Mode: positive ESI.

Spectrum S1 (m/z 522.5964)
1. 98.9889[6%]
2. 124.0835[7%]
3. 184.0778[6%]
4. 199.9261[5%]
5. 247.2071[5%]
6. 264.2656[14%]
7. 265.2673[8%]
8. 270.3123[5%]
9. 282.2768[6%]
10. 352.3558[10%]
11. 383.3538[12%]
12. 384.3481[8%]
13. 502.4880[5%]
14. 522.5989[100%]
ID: Best ion formula, uncertain: C36H76N+. Eluted at 8.5 min.

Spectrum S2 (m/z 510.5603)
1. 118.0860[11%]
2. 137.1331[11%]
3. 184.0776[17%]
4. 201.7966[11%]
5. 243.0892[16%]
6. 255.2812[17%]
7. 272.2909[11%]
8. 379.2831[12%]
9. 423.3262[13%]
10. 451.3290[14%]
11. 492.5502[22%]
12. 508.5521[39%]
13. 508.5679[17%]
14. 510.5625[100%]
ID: Best ion formula, uncertain: C34H72NO+. Eluted at 8.6 min.

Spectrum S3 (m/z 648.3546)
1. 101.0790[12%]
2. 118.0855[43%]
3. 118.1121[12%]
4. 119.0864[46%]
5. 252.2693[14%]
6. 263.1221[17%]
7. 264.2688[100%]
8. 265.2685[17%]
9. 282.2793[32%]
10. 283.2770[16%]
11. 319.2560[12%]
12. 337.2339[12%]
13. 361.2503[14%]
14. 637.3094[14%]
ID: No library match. No formula scored well. Small ions: 119.0864 C9H11+, 118.0855 C5H12NO2+. Eluted at 8.7 min.

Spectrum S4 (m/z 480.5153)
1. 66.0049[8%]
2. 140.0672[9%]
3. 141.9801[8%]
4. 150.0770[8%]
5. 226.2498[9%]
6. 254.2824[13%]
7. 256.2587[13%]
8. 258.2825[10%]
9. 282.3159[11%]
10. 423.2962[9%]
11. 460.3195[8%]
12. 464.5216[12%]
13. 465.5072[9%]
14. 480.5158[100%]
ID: Best ion formula, uncertain: C32H66NO+. This scan alone may not settle the call. Eluted at 8.7 min.

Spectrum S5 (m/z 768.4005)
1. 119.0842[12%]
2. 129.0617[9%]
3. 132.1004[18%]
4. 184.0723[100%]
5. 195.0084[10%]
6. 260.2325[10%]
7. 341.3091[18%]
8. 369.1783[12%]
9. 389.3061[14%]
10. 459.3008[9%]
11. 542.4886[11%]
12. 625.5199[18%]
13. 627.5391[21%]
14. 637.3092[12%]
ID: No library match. No formula scored well. Eluted at 8.8 min.

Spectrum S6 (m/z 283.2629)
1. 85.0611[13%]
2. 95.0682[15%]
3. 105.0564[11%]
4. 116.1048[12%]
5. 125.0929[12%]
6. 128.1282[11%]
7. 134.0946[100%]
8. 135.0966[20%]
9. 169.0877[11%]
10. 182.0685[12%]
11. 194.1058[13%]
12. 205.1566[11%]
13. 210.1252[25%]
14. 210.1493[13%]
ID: Best ion formula, uncertain: C18H35O2+. Some main peaks are unassigned, so the spectrum may be mixed. Eluted at 8.9 min.

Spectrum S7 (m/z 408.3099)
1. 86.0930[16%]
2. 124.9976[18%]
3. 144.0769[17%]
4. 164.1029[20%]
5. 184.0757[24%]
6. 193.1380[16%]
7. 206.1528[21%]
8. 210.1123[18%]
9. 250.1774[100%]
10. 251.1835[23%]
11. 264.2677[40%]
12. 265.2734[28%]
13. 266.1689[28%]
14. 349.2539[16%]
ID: Best ion formula, uncertain: C24H42NO4+. This scan alone may not settle the call. Eluted at 9.0 min.

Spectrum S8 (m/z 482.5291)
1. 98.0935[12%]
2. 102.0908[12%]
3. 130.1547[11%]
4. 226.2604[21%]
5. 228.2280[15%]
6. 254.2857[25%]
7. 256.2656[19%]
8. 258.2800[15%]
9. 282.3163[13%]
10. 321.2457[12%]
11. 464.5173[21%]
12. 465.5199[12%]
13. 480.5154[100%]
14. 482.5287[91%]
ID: Ion formula C32H68NO+; adduct and structure open. This scan alone may not settle the call. Eluted at 9.0 min.

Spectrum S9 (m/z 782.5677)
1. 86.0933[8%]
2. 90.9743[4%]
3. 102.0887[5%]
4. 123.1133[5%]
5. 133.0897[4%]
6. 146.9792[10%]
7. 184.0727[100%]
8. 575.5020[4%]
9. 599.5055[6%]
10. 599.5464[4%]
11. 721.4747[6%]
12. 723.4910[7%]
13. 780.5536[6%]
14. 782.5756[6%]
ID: Likely the lipid PC 36:4 (C44H80NO8P, [M+H]+). Eluted at 9.1 min.
Peak assignments: m/z 782.5756 precursor; m/z 723.4910 C41H72O8P+; m/z 575.5020 C37H67O4+

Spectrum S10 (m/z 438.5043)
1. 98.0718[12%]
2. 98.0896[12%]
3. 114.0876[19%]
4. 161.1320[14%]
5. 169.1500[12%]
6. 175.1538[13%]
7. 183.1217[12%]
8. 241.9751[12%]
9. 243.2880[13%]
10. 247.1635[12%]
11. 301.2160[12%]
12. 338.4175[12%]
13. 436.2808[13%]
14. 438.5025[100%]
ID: Best ion formula, uncertain: C30H64N+. This scan alone may not settle the call. Some main peaks are unassigned, so the spectrum may be mixed. Eluted at 9.3 min.

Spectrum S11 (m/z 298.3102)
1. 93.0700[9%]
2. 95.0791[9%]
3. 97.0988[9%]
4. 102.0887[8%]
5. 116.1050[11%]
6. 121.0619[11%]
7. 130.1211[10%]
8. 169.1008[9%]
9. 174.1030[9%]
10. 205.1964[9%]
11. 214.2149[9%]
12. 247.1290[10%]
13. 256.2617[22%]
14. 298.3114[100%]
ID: Ion formula C19H40NO+; adduct and structure open. Eluted at 9.3 min.

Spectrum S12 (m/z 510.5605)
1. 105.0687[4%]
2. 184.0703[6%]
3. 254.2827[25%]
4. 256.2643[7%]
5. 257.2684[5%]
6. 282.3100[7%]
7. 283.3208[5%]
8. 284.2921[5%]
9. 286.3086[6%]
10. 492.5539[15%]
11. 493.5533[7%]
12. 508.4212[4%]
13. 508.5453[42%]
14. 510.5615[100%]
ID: Ion formula C34H72NO+; adduct and structure open. This scan alone may not settle the call. Eluted at 9.4 min.

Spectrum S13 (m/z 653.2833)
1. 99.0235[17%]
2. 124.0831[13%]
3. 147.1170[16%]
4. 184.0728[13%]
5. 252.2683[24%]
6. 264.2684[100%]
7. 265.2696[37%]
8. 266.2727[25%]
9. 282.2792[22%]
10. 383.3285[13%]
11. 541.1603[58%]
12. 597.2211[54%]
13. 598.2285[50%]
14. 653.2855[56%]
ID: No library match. No formula scored well. Losses from the precursor: C4H8 to 597.2211. Small ions: 147.1170 C11H15+. Eluted at 9.4 min.

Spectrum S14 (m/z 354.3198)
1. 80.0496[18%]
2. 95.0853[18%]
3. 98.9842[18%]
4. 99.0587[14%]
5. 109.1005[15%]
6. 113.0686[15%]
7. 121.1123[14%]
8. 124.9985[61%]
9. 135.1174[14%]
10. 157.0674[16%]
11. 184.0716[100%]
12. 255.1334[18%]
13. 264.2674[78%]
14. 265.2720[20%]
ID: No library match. No formula scored well. Small ions: 135.1174 C10H15+, 109.1005 C8H13+, 95.0853 C7H11+, 80.0496 C5H6N+. Eluted at 9.5 min.

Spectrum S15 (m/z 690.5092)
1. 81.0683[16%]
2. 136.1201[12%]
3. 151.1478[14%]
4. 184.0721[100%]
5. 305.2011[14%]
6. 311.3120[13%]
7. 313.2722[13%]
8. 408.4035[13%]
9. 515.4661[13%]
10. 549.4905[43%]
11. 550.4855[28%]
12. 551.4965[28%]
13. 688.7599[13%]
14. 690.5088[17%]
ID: Best ion formula, uncertain: C37H73NO8P+. Eluted at 9.5 min.
Peak assignments: m/z 690.5088 precursor; m/z 549.4905 C35H65O4+; m/z 515.4661 C31H63O5+; m/z 313.2722 C19H37O3+; m/z 151.1478 C11H19+

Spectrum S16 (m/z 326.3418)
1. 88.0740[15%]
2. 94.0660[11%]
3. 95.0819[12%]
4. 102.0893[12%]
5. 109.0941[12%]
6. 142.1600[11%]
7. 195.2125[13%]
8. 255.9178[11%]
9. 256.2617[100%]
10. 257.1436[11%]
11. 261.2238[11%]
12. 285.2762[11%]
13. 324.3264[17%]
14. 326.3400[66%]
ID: Best ion formula, uncertain: C21H44NO+. Eluted at 9.7 min.

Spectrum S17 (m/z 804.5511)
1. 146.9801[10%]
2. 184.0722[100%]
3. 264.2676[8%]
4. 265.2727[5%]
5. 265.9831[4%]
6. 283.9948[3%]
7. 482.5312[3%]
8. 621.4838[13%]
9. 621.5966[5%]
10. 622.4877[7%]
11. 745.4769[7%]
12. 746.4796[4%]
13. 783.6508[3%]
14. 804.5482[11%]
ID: Likely the lipid PC 38:7 (C46H78NO8P, [M+H]+). Eluted at 9.8 min.
Peak assignments: m/z 804.5482 precursor; m/z 745.4769 C43H70O8P+; m/z 621.5966 C44H77O+; m/z 264.2676 C18H34N+

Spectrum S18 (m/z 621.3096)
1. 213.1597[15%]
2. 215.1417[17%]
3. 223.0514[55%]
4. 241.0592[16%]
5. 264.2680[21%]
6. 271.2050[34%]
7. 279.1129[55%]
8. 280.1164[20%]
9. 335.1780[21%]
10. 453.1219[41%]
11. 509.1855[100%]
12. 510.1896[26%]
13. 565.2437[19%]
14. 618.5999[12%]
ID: [M+H]+ of C33H50O7P2; a weak lead is CC(C)(C)c1ccc(OP2OCC3(CO2)COP(=O)(Oc2ccc(C(C)(C)C)cc2C(C)(C)C)OC3)c(C(C)(C)C)c1 or something close to it. Eluted at 9.8 min.
Ranked candidates for C33H50O7P2 [M+H]+: CC(C)(C)c1ccc(OP2OCC3(CO2)COP(=O)(Oc2ccc(C(C)(C)C)cc2C(C)(C)C)OC3)c(C(C)(C)C)c1, p=0.35; none of these, p=0.65
Peak assignments: m/z 565.2437 C29H43O7P2+; m/z 509.1855 C25H35O7P2+; m/z 453.1219 C21H27O7P2+; m/z 271.2050 C19H27O+; m/z 223.0514 C11H12O3P+; m/z 215.1417 C15H19O+

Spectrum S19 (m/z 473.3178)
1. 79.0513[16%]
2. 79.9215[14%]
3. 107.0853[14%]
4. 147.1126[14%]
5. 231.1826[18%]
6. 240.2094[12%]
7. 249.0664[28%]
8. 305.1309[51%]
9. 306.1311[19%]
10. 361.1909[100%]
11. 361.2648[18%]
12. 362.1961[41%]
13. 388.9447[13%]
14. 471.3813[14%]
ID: Ion formula C29H46O3P+; adduct and structure open. This scan alone may not settle the call. Eluted at 9.9 min.

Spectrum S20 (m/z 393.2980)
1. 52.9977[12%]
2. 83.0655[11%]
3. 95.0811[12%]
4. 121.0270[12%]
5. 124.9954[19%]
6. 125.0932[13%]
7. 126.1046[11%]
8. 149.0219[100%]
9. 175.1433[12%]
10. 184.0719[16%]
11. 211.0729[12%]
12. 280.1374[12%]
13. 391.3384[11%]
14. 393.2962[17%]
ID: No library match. No formula scored well. Eluted at 9.9 min.

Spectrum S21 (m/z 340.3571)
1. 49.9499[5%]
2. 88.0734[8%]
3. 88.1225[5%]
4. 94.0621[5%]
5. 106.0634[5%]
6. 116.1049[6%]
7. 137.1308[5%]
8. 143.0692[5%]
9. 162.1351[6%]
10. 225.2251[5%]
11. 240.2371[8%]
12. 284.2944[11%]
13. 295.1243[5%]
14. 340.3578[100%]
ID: Best ion formula, uncertain: C22H46NO+. Eluted at 10.3 min.

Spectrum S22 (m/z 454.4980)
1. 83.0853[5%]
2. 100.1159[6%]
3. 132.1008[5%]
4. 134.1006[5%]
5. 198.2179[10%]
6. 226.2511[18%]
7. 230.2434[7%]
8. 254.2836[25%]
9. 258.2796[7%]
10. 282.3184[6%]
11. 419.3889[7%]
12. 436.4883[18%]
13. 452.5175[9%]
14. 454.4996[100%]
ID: Best ion formula, uncertain: C30H64NO+. Eluted at 10.3 min.

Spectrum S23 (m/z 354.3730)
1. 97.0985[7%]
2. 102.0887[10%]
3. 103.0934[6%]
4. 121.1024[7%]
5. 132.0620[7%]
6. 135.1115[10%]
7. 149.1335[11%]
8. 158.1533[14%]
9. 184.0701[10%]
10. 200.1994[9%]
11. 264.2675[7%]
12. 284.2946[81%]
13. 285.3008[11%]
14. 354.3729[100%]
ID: C23H48NO+; most likely C23H47NO as [M+H]+. No structure assigned. Eluted at 10.4 min.
Peak assignments: m/z 354.3729 precursor; m/z 284.2946 C18H38NO+; m/z 200.1994 C12H26NO+; m/z 158.1533 C9H20NO+

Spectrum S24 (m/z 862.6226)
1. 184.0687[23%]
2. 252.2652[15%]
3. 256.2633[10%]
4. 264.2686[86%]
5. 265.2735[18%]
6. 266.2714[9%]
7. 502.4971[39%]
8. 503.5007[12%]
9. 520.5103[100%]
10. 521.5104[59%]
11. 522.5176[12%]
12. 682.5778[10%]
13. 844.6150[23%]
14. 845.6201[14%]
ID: Tentatively the lipid Hex2Cer 34:1;O2 (C46H87NO13, [M+H]+). Eluted at 10.6 min.
Peak assignments: m/z 845.6201 C46H87NO12+•; m/z 844.6150 C46H86NO12+; m/z 682.5778 C44H76NO4+; m/z 520.5103 C34H66NO2+; m/z 502.4971 C34H64NO+; m/z 264.2686 C18H34N+; m/z 256.2633 C16H34NO+

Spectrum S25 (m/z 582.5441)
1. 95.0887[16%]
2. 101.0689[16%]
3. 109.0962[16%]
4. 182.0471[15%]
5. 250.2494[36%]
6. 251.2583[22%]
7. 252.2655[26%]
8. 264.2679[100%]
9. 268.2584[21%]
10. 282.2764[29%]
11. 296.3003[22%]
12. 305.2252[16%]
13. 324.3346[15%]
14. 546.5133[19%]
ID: Ion formula C36H72NO4+; adduct and structure open. Some main peaks are unassigned, so the spectrum may be mixed. Eluted at 10.6 min.

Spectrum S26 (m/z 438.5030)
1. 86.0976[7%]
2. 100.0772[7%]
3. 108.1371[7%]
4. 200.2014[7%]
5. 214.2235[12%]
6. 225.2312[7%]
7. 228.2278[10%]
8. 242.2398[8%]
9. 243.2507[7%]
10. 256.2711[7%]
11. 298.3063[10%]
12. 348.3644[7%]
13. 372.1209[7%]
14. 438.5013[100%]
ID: Best ion formula, uncertain: C30H64N+. Eluted at 10.7 min.

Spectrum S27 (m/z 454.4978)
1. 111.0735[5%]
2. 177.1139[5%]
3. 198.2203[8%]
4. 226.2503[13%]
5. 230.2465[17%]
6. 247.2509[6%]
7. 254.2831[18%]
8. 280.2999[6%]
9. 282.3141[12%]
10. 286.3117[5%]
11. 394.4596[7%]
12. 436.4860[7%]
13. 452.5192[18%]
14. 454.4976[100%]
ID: Best ion formula, uncertain: C30H64NO+. Eluted at 10.8 min.

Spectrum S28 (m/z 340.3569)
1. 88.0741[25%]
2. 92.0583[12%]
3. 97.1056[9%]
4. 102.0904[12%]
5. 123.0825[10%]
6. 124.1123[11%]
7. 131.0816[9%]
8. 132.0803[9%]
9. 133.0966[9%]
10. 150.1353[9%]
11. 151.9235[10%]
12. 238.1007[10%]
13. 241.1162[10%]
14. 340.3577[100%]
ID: Best ion formula, uncertain: C22H46NO+. This scan alone may not settle the call. Eluted at 10.8 min.

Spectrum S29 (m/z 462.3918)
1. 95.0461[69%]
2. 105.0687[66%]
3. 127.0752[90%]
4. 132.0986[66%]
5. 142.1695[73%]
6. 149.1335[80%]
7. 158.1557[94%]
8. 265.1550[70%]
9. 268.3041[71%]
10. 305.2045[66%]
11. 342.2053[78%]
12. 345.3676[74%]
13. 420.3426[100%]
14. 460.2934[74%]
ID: Best ion formula, uncertain: C27H53NNaO3+. This ion alone may not settle the call. Some main peaks are unassigned, so the spectrum may be mixed. Eluted at 10.8 min.

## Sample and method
Organism listed for the study: Pseudomonas aeruginosa group
Acquired on: maXis
Sample: setting: pH 8; health: cystic fibrosis; material: sputum culture in artificial CF medium
Data set: WinCF pH Experiments
